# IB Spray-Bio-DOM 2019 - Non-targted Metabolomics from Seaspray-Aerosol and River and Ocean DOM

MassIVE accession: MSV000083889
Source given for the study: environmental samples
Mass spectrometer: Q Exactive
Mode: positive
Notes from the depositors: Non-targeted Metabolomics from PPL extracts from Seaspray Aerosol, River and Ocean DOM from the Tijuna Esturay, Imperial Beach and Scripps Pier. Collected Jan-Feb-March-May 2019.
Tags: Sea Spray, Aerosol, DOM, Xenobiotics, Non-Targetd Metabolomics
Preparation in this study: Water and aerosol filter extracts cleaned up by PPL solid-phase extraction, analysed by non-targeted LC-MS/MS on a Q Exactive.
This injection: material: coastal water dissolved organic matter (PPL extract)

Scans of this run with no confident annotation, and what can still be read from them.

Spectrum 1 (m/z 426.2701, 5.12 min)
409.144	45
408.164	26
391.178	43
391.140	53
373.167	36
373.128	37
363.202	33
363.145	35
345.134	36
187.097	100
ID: Ion formula probably C19H40NO9+. This ion alone may not settle the call. Much of the strong signal is not assigned to this ion.

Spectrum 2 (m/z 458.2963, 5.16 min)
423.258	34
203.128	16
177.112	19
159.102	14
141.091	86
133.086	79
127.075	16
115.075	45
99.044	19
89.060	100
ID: Ion C20H44NO10+, likely [M+NH4]+ of C20H40O10; structure open.
Annotated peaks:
- 89.060: C4H9O2+
- 99.044: C5H7O2+
- 115.075: C6H11O2+
- 127.075: C7H11O2+
- 141.091: C8H13O2+
- 159.102: C8H15O3+
- 177.112: C8H17O4+
- 203.128: C10H19O4+
- 423.258: C20H39O9+ (H2O + NH3 lost)

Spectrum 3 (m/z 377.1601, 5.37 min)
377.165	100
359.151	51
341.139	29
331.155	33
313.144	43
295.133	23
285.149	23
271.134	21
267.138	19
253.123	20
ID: Formula candidates: C17H27N2NaO4P+ (91% of fragment height). Precursor loses H2O to 359.151, 2 H2O to 341.139, CH2O2 to 331.155, CH2O2 + H2O to 313.144.

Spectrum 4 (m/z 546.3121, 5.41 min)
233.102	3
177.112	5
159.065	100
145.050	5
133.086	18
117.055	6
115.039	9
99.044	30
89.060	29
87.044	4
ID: Ion C23H48NO13+, likely [M+NH4]+ of C23H44O13; structure open. A better scan would help confirm this.
Candidates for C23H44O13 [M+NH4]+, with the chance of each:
- 30% COC(=O)CCOCCOCCOCCOCCOCCOCCOCCOCCOCC(=O)OC
- 8% COC(=O)CCOCCOCCOCCOCCOCCOCCOCCOCCOCCC(=O)O
- 4% COC(=O)COCCOCCOCCOCCOCCOCCOCCOCCOCCOC(C)=O
- 3% O=CCOCCOCCOCCOCCOCCOCCOCCOCCOCCOCCC(=O)O
- 55% something else
Annotated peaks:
- 87.044: C4H7O2+
- 89.060: C4H9O2+
- 99.044: C5H7O2+
- 115.039: C5H7O3+
- 117.055: C5H9O3+
- 145.050: C6H9O4+
- 159.065: C7H11O4+
- 177.112: C8H17O4+

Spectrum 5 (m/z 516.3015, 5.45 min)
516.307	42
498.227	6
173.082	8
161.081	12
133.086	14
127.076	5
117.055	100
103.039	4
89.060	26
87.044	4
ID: Ion C22H46NO12+, likely [M+NH4]+ of C22H42O12; structure open.
Annotated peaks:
- 87.044: C4H7O2+
- 89.060: C4H9O2+
- 103.039: C4H7O3+
- 117.055: C5H9O3+
- 127.076: C7H11O2+
- 161.081: C7H13O4+
- 173.082: C8H13O4+
- 516.307: C22H46NO12+ (precursor)

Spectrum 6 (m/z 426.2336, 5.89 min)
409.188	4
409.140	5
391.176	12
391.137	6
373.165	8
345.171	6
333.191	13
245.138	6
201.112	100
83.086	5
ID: Ion formula probably C18H36NO10+.
Annotated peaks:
- 83.086: C6H11+
- 201.112: C10H17O4+
- 245.138: C12H21O5+ (C6H15NO5 lost)
- 333.191: C16H29O7+ (C2H7NO3 lost)

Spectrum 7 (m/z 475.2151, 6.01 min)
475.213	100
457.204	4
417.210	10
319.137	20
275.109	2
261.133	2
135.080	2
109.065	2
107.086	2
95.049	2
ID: Formula candidates: C26H35O6S+ (96% of fragment height); C20H36NaO11+ (96% of fragment height). If C26H35O6S+: fragment formulas: 457.204 C26H33O5S+, 417.210 C24H33O4S+, 319.137 C18H23O3S+, 261.133 C12H21O6+, 135.080 C9H11O+, 109.065 C7H9O+, 107.086 C8H11+, 95.049 C6H7O+. Precursor loses H2O to 457.204.

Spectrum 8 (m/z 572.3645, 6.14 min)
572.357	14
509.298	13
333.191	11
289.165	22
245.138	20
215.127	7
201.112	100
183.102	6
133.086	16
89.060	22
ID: Ion C26H54NO12+, likely [M+NH4]+ of C26H50O12; structure open.
Annotated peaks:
- 89.060: C4H9O2+
- 183.102: C10H15O3+
- 201.112: C10H17O4+
- 215.127: C11H19O4+
- 245.138: C12H21O5+
- 289.165: C14H25O6+
